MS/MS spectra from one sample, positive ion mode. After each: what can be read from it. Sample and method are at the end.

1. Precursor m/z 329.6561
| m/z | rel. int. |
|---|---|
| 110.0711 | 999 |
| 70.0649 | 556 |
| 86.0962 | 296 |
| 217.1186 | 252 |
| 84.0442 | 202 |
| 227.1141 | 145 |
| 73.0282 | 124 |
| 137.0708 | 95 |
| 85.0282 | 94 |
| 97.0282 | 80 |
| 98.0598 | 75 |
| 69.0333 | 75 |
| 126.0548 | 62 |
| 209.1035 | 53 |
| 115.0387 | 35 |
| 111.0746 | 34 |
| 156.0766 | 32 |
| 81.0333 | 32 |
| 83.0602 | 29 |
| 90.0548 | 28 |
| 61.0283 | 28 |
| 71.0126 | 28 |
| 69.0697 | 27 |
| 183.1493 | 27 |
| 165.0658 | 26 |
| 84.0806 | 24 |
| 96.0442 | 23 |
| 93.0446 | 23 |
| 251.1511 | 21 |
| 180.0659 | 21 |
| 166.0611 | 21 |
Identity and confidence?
Low-mass fragments fit 126.0548 C6H8NO2+, 110.0711 C5H8N3+, 98.0598 C5H8NO+, 97.0282 C5H5O2+, 86.0962 C5H12N+, 85.0282 C4H5O2+, 84.0442 C4H6NO+, 73.0282 C3H5O2+, 70.0649 C4H8N+, 69.0333 C4H5O+. Eluted at 2.2 min.

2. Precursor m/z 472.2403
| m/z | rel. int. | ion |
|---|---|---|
| 229.1184 | 999 | C10H17N2O4+ |
| 208.1080 | 978 | C10H14N3O2+ |
| 70.0651 | 731 | C4H8N+ |
| 183.1128 | 574 | C9H15N2O2+ |
| 102.0548 | 528 | C4H8NO2+ |
| 181.0972 | 439 | C9H13N2O2+ |
| 209.0921 | 430 | C10H13N2O3+ |
| 84.0443 | 385 | C4H6NO+ |
| 180.1131 | 380 | C9H14N3O+ |
| 454.2291 | 332 | C20H32N5O7+ loss of H2O |
| 338.1344 | 238 | C15H20N3O6+ |
| 355.1611 | 207 | C15H23N4O6+ |
| 72.0807 | 184 | C4H10N+ |
| 83.0603 | 127 | C4H7N2+ |
| 118.0862 | 125 | C5H12NO2+ |
| 247.1290 | 117 | C10H19N2O5+ |
| 227.1028 | 67 | C10H15N2O4+ |
| 211.1079 | 55 | C10H15N2O3+ |
| 199.1077 | 53 | C9H15N2O3+ |
| 337.1506 | 52 | C15H21N4O5+ |
| 191.0815 | 47 | C10H11N2O2+ |
| 344.1814 | 43 | C15H26N3O6+ |
| 472.2393 | 33 | C20H34N5O8+ precursor |
| 129.0658 | 32 |  |
| 226.1187 | 31 |  |
| 409.2083 | 29 |  |
| 155.1177 | 26 |  |
| 198.1237 | 25 |  |
| 310.1398 | 22 |  |
| 201.1234 | 21 |  |
| 455.2136 | 20 |  |
Identity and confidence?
Likely formula C20H33N5O8 ([M+H]+, ion C20H34N5O8+). Confidence 0.71. Eluted at 2.3 min.
Ranked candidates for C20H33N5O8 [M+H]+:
  CC(C)C(NC(=O)C(CCC(=O)O)NC(=O)C1CCCN1C(=O)C(N)CCC(N)=O)C(=O)O (in silico): 0.13
  CC(C)C(NC(=O)C(CCC(=O)O)NC(=O)C(CCC(N)=O)NC(=O)C1CCCN1)C(=O)O (in silico): 0.03
  something else: 0.84

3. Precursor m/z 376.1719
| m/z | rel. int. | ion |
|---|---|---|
| 86.0963 | 999 | C5H12N+ |
| 132.1018 | 419 | C6H14NO2+ |
| 181.0608 | 301 | C8H9N2O3+ |
| 84.0443 | 242 | C4H6NO+ |
| 199.0712 | 160 | C8H11N2O4+ |
| 102.0549 | 105 | C4H8NO2+ |
| 227.0662 | 105 | C9H11N2O5+ |
| 201.1233 | 105 | C9H17N2O3+ |
| 70.0651 | 76 | C4H8N+ |
| 88.0392 | 75 | C3H6NO2+ |
| 247.1288 | 75 | C10H19N2O5+ |
| 69.0698 | 65 | C5H9+ |
| 155.0813 | 44 | C7H11N2O2+ |
| 139.0501 | 42 | C6H7N2O2+ |
| 217.0818 | 39 |  |
| 166.0862 | 31 |  |
| 245.0767 | 27 |  |
| 212.0916 | 24 |  |
| 141.1021 | 22 |  |
| 70.0287 | 20 |  |
| 294.1451 | 20 |  |
What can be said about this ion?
Tentatively Glu-Asp-Ile, CCC(C)C(NC(=O)C(CC(=O)O)NC(=O)C(N)CCC(=O)O)C(=O)O or a related isomer (C15H25N3O8, [M+H]+). Class: Polypeptides. Confidence 0.52. Eluted at 2.3 min.
Ranked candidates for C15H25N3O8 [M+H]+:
  Glu-Asp-Ile, CCC(C)C(NC(=O)C(CC(=O)O)NC(=O)C(N)CCC(=O)O)C(=O)O: 0.28
  Glu-Asp-Leu, CC(C)CC(NC(=O)C(CC(=O)O)NC(=O)C(N)CCC(=O)O)C(=O)O: 0.05
  something else: 0.67

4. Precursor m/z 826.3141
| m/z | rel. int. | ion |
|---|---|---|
| 263.0703 | 999 | C17H11O3+ |
| 182.0450 | 882 | C8H8NO4+ |
| 392.1145 | 854 |  |
| 170.0814 | 777 | C8H12NO3+ |
| 138.0550 | 664 | C7H8NO2+ |
| 188.0920 | 659 | C8H14NO4+ |
| 128.0706 | 431 | C6H10NO2+ |
| 479.1462 | 371 |  |
| 562.1842 | 235 |  |
| 199.0718 | 233 |  |
| 171.0770 | 231 |  |
| 126.0551 | 227 | C6H8NO2+ |
| 246.0436 | 221 |  |
| 544.1740 | 203 | C16H34NO19+ |
| 328.1144 | 201 | C15H20O8+• |
| 709.2368 | 197 |  |
| 300.1204 | 196 | C14H20O7+• |
| 691.2247 | 192 | C33H39O16+ |
| 229.1182 | 187 |  |
| 282.1102 | 182 | C14H18O6+• |
| 374.1030 | 174 | C22H16NO5+ |
| 189.0948 | 163 |  |
| 461.1381 | 161 |  |
| 673.2123 | 158 |  |
| 277.0855 | 153 | C18H13O3+ |
| 218.0668 | 137 | C8H12NO6+ |
| 181.0611 | 132 |  |
| 415.1466 | 124 | C33H19+ |
| 364.1157 | 120 | C18H20O8+• |
| 164.0345 | 119 | C8H6NO3+ |
| 310.1050 | 115 | C15H18O7+• |
| 244.1302 | 108 |  |
| 200.0559 | 107 | C8H10NO5+ |
| 447.1705 | 106 | C16H31O14+ |
| 564.2529 | 105 | C36H36O6+• |
| 139.0590 | 104 |  |
Which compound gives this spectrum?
Ion formula probably C38H52NO19+. Confidence 0.60. Eluted at 2.2 min.

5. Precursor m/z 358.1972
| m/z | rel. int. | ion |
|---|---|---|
| 70.0648 | 999 | C4H8N+ |
| 245.1132 | 540 | C10H17N2O5+ |
| 86.0960 | 149 | C5H12N+ |
| 183.1489 | 73 | C10H19N2O+ |
| 84.0804 | 55 | C5H10N+ |
| 127.0861 | 49 | C6H11N2O+ |
| 110.0709 | 49 | C5H8N3+ |
| 156.0764 | 48 | C6H10N3O2+ |
| 148.0600 | 37 |  |
| 84.0440 | 31 |  |
| 211.1439 | 31 |  |
| 129.1019 | 29 |  |
| 98.0596 | 26 |  |
Annotation?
Tentatively Ile-Pro-Glu, CCC(C)C(N)C(=O)N1CCCC1C(=O)NC(CCC(=O)O)C(=O)O or a related isomer (C16H27N3O6, [M+H]+). Confidence 0.53. Eluted at 2.3 min.
Ranked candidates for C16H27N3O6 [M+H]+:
  Ile-Pro-Glu, CCC(C)C(N)C(=O)N1CCCC1C(=O)NC(CCC(=O)O)C(=O)O: 0.13
  Leu-Pro-Glu, CC(C)CC(N)C(=O)N1CCCC1C(=O)NC(CCC(=O)O)C(=O)O: 0.10
  something else: 0.77

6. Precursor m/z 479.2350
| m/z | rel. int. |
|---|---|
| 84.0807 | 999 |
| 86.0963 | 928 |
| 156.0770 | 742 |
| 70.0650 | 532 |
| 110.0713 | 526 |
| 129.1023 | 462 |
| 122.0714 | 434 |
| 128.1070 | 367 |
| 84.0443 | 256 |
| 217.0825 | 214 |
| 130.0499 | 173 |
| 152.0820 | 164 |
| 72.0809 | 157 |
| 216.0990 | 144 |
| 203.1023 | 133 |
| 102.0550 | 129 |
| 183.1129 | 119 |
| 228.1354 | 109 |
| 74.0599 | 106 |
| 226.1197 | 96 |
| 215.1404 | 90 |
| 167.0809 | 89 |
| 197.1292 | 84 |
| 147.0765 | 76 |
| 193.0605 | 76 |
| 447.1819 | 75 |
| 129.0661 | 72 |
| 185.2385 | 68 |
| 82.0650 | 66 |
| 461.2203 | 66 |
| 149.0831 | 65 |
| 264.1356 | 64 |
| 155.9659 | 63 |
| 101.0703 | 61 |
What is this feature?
Low-mass fragments fit 152.0820 C7H10N3O+, 147.0765 C5H11N2O3+, 130.0499 C5H8NO3+, 129.1023 C6H13N2O+, 129.0661 C5H9N2O2+, 128.1070 C7H14NO+, 122.0714 C6H8N3+, 110.0713 C5H8N3+, 102.0550 C4H8NO2+, 101.0703 C4H9N2O+, 86.0963 C5H12N+, 84.0807 C5H10N+, 84.0443 C4H6NO+, 82.0650 C5H8N+, 74.0599 C3H8NO+, 72.0809 C4H10N+, 70.0650 C4H8N+. Tentative formulas, best first: C19H35N4O10+ (score 0.17, explains 100%). Eluted at 2.3 min.

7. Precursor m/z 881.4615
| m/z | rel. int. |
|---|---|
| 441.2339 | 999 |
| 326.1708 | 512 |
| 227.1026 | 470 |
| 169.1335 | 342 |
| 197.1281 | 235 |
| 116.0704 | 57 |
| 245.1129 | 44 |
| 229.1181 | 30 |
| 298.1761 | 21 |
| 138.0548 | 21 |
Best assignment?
The ion at 441.2339 would be the monomer if this is a proton-bound dimer. Low-mass fragments fit 169.1335 C9H17N2O+, 116.0704 C5H10NO2+. Eluted at 2.3 min.

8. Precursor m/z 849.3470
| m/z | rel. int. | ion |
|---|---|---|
| 245.0770 | 999 |  |
| 849.3456 | 659 | C33H53N8O18+ precursor |
| 242.1501 | 498 | C11H20N3O3+ |
| 217.0820 | 465 | C8H13N2O5+ |
| 244.0929 | 424 | C9H14N3O5+ |
| 375.1880 | 415 |  |
| 262.1034 | 392 | C9H16N3O6+ |
| 358.1611 | 384 |  |
| 570.2411 | 308 |  |
| 203.1026 | 304 | C8H15N2O4+ |
| 475.1671 | 282 |  |
| 588.2518 | 250 |  |
| 231.0976 | 246 | C9H15N2O5+ |
| 619.2574 | 242 |  |
| 199.0714 | 230 | C8H11N2O4+ |
| 457.1569 | 205 |  |
| 716.3079 | 205 |  |
| 486.2193 | 199 |  |
| 328.1145 | 165 |  |
| 225.1234 | 155 | C11H17N2O3+ |
| 130.0496 | 151 | C5H8NO3+ |
| 698.2990 | 147 |  |
| 356.1089 | 137 |  |
| 227.0663 | 129 | C9H11N2O5+ |
| 131.1176 | 118 | C6H15N2O+ |
| 213.0872 | 107 | C9H13N2O4+ |
| 312.1561 | 106 |  |
| 423.1886 | 104 |  |
| 197.1284 | 94 | C10H17N2O2+ |
| 439.1458 | 92 |  |
| 310.1038 | 90 |  |
| 441.1985 | 87 |  |
| 552.2301 | 85 |  |
| 542.2465 | 84 |  |
| 560.2566 | 82 |  |
| 140.0704 | 81 | C7H10NO2+ |
Identity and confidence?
Likely formula C33H52N8O18 ([M+H]+, ion C33H53N8O18+). Confidence 0.82. Eluted at 2.2 min.

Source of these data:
Organism or sample type: Escherichia coli
Mass spectrometer: Orbitrap ID-X
Extract: methanol pellet extraction
Method: Orbitrap ID-X LC-MS/MS
Medium: LB
Project: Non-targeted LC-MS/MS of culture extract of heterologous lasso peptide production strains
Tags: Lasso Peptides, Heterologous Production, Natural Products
